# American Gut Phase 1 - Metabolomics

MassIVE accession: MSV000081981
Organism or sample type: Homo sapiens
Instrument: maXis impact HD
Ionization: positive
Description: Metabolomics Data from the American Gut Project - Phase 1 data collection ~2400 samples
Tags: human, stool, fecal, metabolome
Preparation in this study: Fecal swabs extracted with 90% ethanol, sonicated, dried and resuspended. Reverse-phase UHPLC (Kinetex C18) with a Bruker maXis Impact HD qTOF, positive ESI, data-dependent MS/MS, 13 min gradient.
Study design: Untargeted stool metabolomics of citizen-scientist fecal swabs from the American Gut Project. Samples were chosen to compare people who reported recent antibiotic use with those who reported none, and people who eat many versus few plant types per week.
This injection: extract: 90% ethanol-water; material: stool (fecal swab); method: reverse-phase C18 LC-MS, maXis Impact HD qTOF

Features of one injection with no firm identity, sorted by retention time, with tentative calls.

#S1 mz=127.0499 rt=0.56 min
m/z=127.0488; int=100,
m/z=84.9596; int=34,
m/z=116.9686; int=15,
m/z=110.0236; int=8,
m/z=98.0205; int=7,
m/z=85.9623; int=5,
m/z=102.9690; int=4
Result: Composition C5H7N2O2+; not identified further. This scan alone may not settle the call.

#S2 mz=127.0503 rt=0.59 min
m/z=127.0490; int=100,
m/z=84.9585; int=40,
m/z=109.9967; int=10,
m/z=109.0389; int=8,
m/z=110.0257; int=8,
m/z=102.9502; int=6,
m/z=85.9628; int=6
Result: C5H7N2O2+; most likely C5H6N2O2 as [M+H]+. No structure assigned.

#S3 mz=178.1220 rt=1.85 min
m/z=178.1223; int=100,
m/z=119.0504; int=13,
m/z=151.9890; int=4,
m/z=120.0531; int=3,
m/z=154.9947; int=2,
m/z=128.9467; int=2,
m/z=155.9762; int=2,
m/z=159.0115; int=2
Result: Composition C11H16NO+; not identified further. This scan alone may not settle the call.
